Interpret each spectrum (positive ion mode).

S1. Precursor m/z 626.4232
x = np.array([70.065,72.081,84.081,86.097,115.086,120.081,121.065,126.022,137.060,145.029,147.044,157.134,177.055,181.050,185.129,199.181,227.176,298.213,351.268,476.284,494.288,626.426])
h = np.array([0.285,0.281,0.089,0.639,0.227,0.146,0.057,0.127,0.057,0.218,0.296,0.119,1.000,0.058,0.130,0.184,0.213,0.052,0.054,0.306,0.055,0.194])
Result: Ion formula probably C30H56N7O7+. This scan alone may not settle the call. Retention 200 s.
Peak assignments: 626.426 = C30H56N7O7+ (precursor) | 494.288 = C25H40N3O7+ | 476.284 = C19H38N7O7+ | 298.213 = C15H28N3O3+ | 227.176 = C12H23N2O2+ | 199.181 = C11H23N2O+ | 185.129 = C9H17N2O2+ | 181.050 = C9H9O4+ | 177.055 = C10H9O3+ | 157.134 = C8H17N2O+ | 147.044 = C9H7O2+ | 145.029 = C9H5O2+ | 137.060 = C8H9O2+ | 121.065 = C8H9O+ | 120.081 = C8H10N+ | 115.086 = C5H11N2O+ | 86.097 = C5H12N+ | 84.081 = C5H10N+ | 72.081 = C4H10N+ | 70.065 = C4H8N+

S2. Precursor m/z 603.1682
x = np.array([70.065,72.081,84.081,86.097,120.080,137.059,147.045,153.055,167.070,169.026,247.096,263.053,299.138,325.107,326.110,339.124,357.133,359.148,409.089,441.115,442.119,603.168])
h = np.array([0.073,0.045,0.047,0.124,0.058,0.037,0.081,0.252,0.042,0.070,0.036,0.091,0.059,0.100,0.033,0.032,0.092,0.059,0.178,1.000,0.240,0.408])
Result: Neutral losses: C6H10O5 to 441.115. By mass alone: 120.080 C8H10N+, 86.097 C5H12N+, 70.065 C4H8N+. Retention 200 s.

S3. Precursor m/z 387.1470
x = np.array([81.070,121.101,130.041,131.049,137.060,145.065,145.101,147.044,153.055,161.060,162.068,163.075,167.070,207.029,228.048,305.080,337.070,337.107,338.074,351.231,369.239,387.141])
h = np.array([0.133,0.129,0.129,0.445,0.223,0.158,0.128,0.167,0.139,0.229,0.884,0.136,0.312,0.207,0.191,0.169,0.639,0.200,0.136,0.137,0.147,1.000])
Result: By mass alone: 153.055 C8H9O3+, 145.101 C11H13+, 121.101 C9H13+, 81.070 C6H9+. Retention 200 s.

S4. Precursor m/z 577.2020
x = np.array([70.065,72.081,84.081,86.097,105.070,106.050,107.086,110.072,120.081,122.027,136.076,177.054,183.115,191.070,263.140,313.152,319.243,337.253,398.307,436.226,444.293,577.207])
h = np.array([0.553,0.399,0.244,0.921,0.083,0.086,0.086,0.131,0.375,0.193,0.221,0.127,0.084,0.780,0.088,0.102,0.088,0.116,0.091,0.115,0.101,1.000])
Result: By mass alone: 120.081 C8H10N+, 107.086 C8H11+, 106.050 C3H8NO3+, 105.070 C8H9+, 86.097 C5H12N+, 84.081 C5H10N+, 72.081 C4H10N+, 70.065 C4H8N+. Possible markers: 120.081 (phenylalanine immonium), 86.097 (leucine or isoleucine immonium), 84.081 (lysine or pipecolate immonium). Retention 200 s.

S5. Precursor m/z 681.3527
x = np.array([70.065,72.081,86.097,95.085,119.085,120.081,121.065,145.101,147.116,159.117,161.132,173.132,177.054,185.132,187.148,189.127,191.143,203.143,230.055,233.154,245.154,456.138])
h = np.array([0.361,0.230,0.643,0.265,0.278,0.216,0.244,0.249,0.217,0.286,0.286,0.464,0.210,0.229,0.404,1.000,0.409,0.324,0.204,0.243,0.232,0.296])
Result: By mass alone: 173.132 C13H17+, 161.132 C12H17+, 159.117 C12H15+, 147.116 C11H15+, 145.101 C11H13+, 120.081 C8H10N+, 119.085 C9H11+, 95.085 C7H11+, 86.097 C5H12N+, 72.081 C4H10N+, 70.065 C4H8N+. Possible markers: 120.081 (phenylalanine immonium), 86.097 (leucine or isoleucine immonium), 70.065 (proline immonium). Retention 201 s.

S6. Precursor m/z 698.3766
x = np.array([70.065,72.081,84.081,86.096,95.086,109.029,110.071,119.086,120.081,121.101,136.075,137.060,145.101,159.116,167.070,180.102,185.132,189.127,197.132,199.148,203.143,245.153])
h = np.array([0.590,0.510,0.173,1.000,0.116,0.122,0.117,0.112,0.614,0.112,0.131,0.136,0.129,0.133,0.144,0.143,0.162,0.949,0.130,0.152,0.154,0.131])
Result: Candidate ion formulas, none certain: C35H56NO13+ (97% of fragment height). By mass alone: 159.116 C12H15+, 145.101 C11H13+, 121.101 C9H13+, 120.081 C8H10N+, 119.086 C9H11+, 110.071 C5H8N3+, 109.029 C6H5O2+, 95.086 C7H11+, 86.096 C5H12N+, 84.081 C5H10N+, 72.081 C4H10N+, 70.065 C4H8N+. Possible markers: 120.081 (phenylalanine immonium), 86.096 (leucine or isoleucine immonium), 84.081 (lysine or pipecolate immonium). Retention 201 s.

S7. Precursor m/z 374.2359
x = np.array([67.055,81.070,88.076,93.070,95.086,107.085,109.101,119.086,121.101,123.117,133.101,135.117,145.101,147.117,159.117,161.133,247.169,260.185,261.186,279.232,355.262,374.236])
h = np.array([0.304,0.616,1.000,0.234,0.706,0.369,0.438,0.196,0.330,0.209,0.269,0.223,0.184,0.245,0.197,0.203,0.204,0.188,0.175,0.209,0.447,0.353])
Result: Candidate ion formulas, none certain: C19H36NO4S+ (94% of fragment height). The first would be C19H35NO4S as [M+H]+. Assuming C19H36NO4S+: peaks explained: 279.232 C18H31O2+, 261.186 C17H25O2+, 260.185 C13H26NO4+, 247.169 C16H23O2+, 161.133 C12H17+, 159.117 C12H15+, 147.117 C11H15+, 145.101 C11H13+, 135.117 C10H15+, 133.101 C10H13+, 123.117 C9H15+, 121.101 C9H13+, 119.086 C9H11+, 109.101 C8H13+, 107.085 C8H11+, 95.086 C7H11+, 93.070 C7H9+, 88.076 C4H10NO+, 81.070 C6H9+, 67.055 C5H7+. Retention 202 s.

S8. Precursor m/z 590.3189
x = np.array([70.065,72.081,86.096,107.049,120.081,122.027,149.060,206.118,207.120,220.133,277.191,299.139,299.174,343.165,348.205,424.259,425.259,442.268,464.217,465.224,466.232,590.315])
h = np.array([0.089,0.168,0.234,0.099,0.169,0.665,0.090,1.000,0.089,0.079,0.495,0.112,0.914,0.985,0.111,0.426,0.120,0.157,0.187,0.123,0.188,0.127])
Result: By mass alone: 120.081 C8H10N+, 86.096 C5H12N+, 72.081 C4H10N+, 70.065 C4H8N+. Possible markers: 120.081 (phenylalanine immonium), 86.096 (leucine or isoleucine immonium). Retention 203 s.

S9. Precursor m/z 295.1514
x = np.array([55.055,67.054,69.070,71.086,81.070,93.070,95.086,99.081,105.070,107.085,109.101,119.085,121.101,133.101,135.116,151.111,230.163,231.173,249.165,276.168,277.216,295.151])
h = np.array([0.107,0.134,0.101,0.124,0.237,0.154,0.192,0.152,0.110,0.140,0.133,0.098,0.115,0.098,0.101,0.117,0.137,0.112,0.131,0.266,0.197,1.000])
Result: By mass alone: 135.116 C10H15+, 133.101 C10H13+, 121.101 C9H13+, 119.085 C9H11+, 109.101 C8H13+, 107.085 C8H11+, 105.070 C8H9+, 99.081 C6H11O+, 95.086 C7H11+, 93.070 C7H9+, 81.070 C6H9+, 71.086 C5H11+, 69.070 C5H9+, 67.054 C5H7+, 55.055 C4H7+. Retention 206 s.

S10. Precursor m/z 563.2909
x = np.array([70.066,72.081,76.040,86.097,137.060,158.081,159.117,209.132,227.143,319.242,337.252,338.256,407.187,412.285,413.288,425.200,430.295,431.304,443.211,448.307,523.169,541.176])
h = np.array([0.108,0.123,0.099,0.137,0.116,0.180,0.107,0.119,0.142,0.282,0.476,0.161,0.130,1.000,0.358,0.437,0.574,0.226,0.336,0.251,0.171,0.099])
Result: By mass alone: 159.117 C12H15+, 158.081 C7H12NO3+, 86.097 C5H12N+, 76.040 C2H6NO2+, 72.081 C4H10N+, 70.066 C4H8N+. Retention 206 s.

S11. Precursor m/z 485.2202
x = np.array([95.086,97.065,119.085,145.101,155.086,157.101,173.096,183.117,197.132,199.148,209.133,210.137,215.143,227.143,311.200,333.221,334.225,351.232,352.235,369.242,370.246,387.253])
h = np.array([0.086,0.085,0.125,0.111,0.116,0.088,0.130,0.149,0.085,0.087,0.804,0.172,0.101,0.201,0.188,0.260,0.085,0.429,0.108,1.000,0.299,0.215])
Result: Ion C24H37O8S+, likely [M+H]+ of C24H36O8S; structure open. Retention 208 s.

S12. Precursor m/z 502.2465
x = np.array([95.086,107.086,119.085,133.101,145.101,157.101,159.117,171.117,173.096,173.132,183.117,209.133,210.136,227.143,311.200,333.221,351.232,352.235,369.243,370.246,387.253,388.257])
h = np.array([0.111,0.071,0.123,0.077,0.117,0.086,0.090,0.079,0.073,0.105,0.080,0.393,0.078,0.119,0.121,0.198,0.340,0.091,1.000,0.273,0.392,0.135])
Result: Ion C24H40NO8S+, likely [M+NH4]+ of C24H36O8S; structure open. Retention 208 s.

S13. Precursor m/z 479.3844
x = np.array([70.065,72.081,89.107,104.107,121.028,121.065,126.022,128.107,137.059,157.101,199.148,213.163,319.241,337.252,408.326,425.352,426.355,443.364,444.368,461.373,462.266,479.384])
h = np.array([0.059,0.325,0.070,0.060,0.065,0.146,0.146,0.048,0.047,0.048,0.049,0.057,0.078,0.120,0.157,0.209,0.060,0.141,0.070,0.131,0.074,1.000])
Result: Tentatively Putrescine-CA, CC(CCC(=O)NCCCCN)C1CCC2C3C(O)CC4CC(O)CCC4(C)C3CC(O)C12C (C28H50N2O4, [M+H]+). Class: Steroids and steroid derivatives. Retention 209 s.
Peak assignments: 479.384 = C28H51N2O4+ (precursor) | 461.373 = C28H49N2O3+ (loss of H2O) | 443.364 = C28H47N2O2+ (loss of 2 H2O) | 425.352 = C28H45N2O+ (loss of 3 H2O) | 408.326 = C28H42NO+ (loss of H9NO3) | 213.163 = C16H21+ | 199.148 = C15H19+ | 157.101 = C12H13+ | 137.059 = C8H9O2+ | 128.107 = C7H14NO+ | 121.065 = C8H9O+ | 121.028 = C7H5O2+ | 104.107 = C5H14NO+ | 89.107 = C4H13N2+ | 72.081 = C4H10N+ | 70.065 = C4H8N+
Structure candidates for C28H50N2O4 [M+H]+, most likely first: Putrescine-CA, CC(CCC(=O)NCCCCN)C1CCC2C3C(O)CC4CC(O)CCC4(C)C3CC(O)C12C 55% | CC(CCC(=O)NCCCCN)C1CCC2C3C(O)C(O)C4CC(O)CCC4(C)C3CCC12C (in silico) 6% | none of these 39%

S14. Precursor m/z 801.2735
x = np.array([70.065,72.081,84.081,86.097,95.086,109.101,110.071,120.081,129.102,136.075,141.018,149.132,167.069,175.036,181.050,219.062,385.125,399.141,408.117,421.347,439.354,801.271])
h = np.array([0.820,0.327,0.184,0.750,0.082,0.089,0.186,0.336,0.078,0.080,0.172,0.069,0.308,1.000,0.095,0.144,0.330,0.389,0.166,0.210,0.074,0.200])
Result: By mass alone: 149.132 C11H17+, 129.102 C6H13N2O+, 120.081 C8H10N+, 110.071 C5H8N3+, 109.101 C8H13+, 95.086 C7H11+, 86.097 C5H12N+, 84.081 C5H10N+, 72.081 C4H10N+, 70.065 C4H8N+. Possible markers: 120.081 (phenylalanine immonium), 110.071 (histidine immonium), 86.097 (leucine or isoleucine immonium). Retention 209 s.

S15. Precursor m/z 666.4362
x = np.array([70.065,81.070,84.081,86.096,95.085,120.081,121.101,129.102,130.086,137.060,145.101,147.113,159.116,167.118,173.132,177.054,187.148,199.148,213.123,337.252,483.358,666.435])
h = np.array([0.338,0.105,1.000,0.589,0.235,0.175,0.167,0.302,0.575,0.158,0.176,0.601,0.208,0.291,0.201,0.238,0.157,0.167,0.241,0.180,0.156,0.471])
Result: By mass alone: 173.132 C13H17+, 159.116 C12H15+, 147.113 C6H15N2O2+, 145.101 C11H13+, 121.101 C9H13+, 120.081 C8H10N+, 95.085 C7H11+, 86.096 C5H12N+, 84.081 C5H10N+, 81.070 C6H9+, 70.065 C4H8N+. Possible markers: 120.081 (phenylalanine immonium), 86.096 (leucine or isoleucine immonium), 84.081 (lysine or pipecolate immonium). Retention 210 s.

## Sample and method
Organism or sample type: Mus musculus
Acquired on: Q Exactive
Preparation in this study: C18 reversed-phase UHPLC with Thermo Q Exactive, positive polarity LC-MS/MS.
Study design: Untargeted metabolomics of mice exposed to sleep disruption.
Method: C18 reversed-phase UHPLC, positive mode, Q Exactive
Treatment: sleep disruption (group not specified)
Strain: C57BL/6N
Dataset: ONR MouseStudy
Keywords: Sleep disruption
Repository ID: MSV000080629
